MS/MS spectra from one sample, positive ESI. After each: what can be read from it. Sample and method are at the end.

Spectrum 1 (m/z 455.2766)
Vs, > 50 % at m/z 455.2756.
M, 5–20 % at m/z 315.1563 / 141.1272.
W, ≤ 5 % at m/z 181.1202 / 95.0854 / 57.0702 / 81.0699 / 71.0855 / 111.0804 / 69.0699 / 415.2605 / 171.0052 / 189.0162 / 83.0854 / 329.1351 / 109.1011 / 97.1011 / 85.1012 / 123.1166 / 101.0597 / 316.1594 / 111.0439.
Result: C26H40NaO5+; most likely C26H40O5 as [M+Na]+. No structure assigned. Estimated probability 0.83. tR 8.4 min.
Annotated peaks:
- 57.0702 C4H9+
- 69.0699 C5H9+
- 71.0855 C5H11+
- 81.0699 C6H9+
- 83.0854 C6H11+
- 85.1012 C6H13+
- 95.0854 C7H11+
- 97.1011 C7H13+
- 101.0597 C5H9O2+
- 109.1011 C8H13+
- 111.0439 C6H7O2+
- 111.0804 C7H11O+
- 123.1166 C9H15+
- 141.1272 C9H17O+
- 181.1202 C9H18NaO2+
- 189.0162 C8H6NaO4+
- 315.1563 C17H24NaO4+
- 329.1351 C17H22NaO5+
- 455.2756 C26H40NaO5+ (precursor)

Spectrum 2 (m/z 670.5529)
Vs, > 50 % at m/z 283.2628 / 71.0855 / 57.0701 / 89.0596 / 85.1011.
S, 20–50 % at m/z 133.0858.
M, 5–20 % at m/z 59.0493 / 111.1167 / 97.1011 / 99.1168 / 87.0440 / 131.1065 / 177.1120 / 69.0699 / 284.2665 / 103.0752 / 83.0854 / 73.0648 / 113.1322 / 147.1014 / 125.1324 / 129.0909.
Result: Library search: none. No formula scored well. By mass alone: 147.1014 C7H15O3+, 133.0858 C6H13O3+, 131.1065 C7H15O2+, 129.0909 C7H13O2+, 125.1324 C9H17+, 113.1322 C8H17+, 111.1167 C8H15+, 103.0752 C5H11O2+, 99.1168 C7H15+, 97.1011 C7H13+, 89.0596 C4H9O2+, 87.0440 C4H7O2+, 85.1011 C6H13+, 83.0854 C6H11+, 73.0648 C4H9O+, 71.0855 C5H11+, 69.0699 C5H9+, 59.0493 C3H7O+, 57.0701 C4H9+. tR 8.4 min.

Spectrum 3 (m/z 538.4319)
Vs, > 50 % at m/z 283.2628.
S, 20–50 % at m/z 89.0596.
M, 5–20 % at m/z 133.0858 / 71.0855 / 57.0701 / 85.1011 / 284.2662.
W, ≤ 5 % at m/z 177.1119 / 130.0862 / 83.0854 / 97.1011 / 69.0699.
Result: [M+NH4]+ of C28H56O8; a weak lead is CCCCCCCCCCCCCCCC(=O)OCCOCCOCCOCCOCCOCCO or something close to it. Estimated probability 0.57. tR 8.4 min.
Chance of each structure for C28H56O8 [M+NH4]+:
- CCCCCCCCCCCCCCCC(=O)OCCOCCOCCOCCOCCOCCO 0.57
- none of these 0.43
Annotated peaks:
- 57.0701 C4H9+
- 71.0855 C5H11+
- 85.1011 C6H13+
- 283.2628 C18H35O2+

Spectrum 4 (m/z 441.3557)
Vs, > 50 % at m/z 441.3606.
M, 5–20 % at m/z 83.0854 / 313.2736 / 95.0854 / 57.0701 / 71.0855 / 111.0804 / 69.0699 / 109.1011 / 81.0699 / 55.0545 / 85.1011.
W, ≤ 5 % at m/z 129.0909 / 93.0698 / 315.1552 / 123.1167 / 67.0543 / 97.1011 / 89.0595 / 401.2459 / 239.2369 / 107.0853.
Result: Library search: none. Tentative formulas, best first: C26H49O5+ (score 0.49, explains 93%). By mass alone: 129.0909 C7H13O2+, 123.1167 C9H15+, 111.0804 C7H11O+, 109.1011 C8H13+, 107.0853 C8H11+, 97.1011 C7H13+, 95.0854 C7H11+, 93.0698 C7H9+, 89.0595 C4H9O2+, 85.1011 C6H13+, 83.0854 C6H11+, 81.0699 C6H9+, 71.0855 C5H11+, 69.0699 C5H9+, 67.0543 C5H7+, 57.0701 C4H9+, 55.0545 C4H7+. tR 8.5 min.

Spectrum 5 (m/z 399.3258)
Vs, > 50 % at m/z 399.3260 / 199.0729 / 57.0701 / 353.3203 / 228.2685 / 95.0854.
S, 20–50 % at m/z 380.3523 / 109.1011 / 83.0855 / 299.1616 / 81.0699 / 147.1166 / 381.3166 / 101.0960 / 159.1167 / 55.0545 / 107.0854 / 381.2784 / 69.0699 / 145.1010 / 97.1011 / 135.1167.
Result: Composition C27H43O2+; not identified further. Estimated probability 1.00. tR 8.4 min.
Annotated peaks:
- 55.0545 C4H7+
- 57.0701 C4H9+
- 69.0699 C5H9+
- 81.0699 C6H9+
- 83.0855 C6H11+
- 95.0854 C7H11+
- 97.1011 C7H13+
- 101.0960 C6H13O+
- 107.0854 C8H11+
- 109.1011 C8H13+
- 135.1167 C10H15+
- 145.1010 C11H13+
- 147.1166 C11H15+
- 159.1167 C12H15+
- 353.3203 C26H41+ (loss of CH2O2)
- 399.3260 C27H43O2+ (precursor)

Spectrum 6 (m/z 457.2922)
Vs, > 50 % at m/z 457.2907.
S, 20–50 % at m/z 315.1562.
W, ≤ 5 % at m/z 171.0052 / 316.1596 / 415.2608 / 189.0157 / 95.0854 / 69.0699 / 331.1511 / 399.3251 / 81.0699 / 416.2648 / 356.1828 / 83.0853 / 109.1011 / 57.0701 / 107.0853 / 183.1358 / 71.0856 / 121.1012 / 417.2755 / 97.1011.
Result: C26H42NaO5+; most likely C26H42O5 as [M+Na]+. No structure assigned. Estimated probability 0.85. tR 8.4 min.
Annotated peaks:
- 57.0701 C4H9+
- 69.0699 C5H9+
- 81.0699 C6H9+
- 83.0853 C6H11+
- 95.0854 C7H11+
- 107.0853 C8H11+
- 109.1011 C8H13+
- 189.0157 C8H6NaO4+
- 315.1562 C17H24NaO4+
- 331.1511 C17H24NaO5+
- 457.2907 C26H42NaO5+ (precursor)

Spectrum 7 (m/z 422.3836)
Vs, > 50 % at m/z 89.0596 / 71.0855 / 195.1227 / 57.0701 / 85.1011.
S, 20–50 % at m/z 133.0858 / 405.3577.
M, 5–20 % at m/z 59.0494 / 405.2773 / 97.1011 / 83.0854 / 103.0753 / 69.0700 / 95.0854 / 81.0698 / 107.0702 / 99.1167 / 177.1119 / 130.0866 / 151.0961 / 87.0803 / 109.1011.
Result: [M+NH4]+ of C23H48O5; a weak lead is 2-[2-[2-(2-pentadecoxyethoxy)ethoxy]ethoxy]ethanol, CCCCCCCCCCCCCCCOCCOCCOCCOCCO or something close to it. Estimated probability 0.52. tR 8.4 min.
Chance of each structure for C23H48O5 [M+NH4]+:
- 2-[2-[2-(2-pentadecoxyethoxy)ethoxy]ethoxy]ethanol, CCCCCCCCCCCCCCCOCCOCCOCCOCCO 0.38
- none of these 0.62
Annotated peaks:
- 57.0701 C4H9+
- 59.0494 C3H7O+
- 69.0700 C5H9+
- 71.0855 C5H11+
- 81.0698 C6H9+
- 83.0854 C6H11+
- 85.1011 C6H13+
- 87.0803 C5H11O+
- 95.0854 C7H11+
- 97.1011 C7H13+
- 99.1167 C7H15+
- 103.0753 C5H11O2+
- 107.0702 C4H11O3+
- 109.1011 C8H13+
- 151.0961 C6H15O4+
- 195.1227 C8H19O5+
- 405.3577 C23H49O5+ (loss of NH3)

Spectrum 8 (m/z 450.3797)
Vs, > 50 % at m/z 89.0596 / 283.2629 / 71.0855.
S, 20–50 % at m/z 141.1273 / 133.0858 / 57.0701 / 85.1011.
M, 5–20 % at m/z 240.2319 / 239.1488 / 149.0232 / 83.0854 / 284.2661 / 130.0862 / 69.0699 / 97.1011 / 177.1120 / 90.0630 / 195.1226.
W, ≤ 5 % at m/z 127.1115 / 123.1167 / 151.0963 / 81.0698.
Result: [M+NH4]+ of C24H48O6; a weak lead is 2-[2-[2-(2-hydroxyethoxy)ethoxy]ethoxy]ethyl hexadecanoate, CCCCCCCCCCCCCCCC(=O)OCCOCCOCCOCCO or something close to it. A better scan would help confirm this. Estimated probability 0.54. tR 8.4 min.
Chance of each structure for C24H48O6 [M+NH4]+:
- 2-[2-[2-(2-hydroxyethoxy)ethoxy]ethoxy]ethyl hexadecanoate, CCCCCCCCCCCCCCCC(=O)OCCOCCOCCOCCO 0.54
- none of these 0.46
Annotated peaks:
- 57.0701 C4H9+
- 69.0699 C5H9+
- 71.0855 C5H11+
- 81.0698 C6H9+
- 83.0854 C6H11+
- 85.1011 C6H13+
- 97.1011 C7H13+
- 123.1167 C9H15+
- 127.1115 C8H15O+
- 141.1273 C9H17O+
- 151.0963 C6H15O4+
- 195.1226 C8H19O5+
- 239.1488 C10H23O6+
- 240.2319 C15H30NO+

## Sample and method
Source given for the study: built environment
Instrument: Q Exactive
Extract: 50% ethanol
Setting: research building
Surface location: elevatorFloor
Material: cloth surface swab
Method: C18 positive ESI Q Exactive Plus
Title: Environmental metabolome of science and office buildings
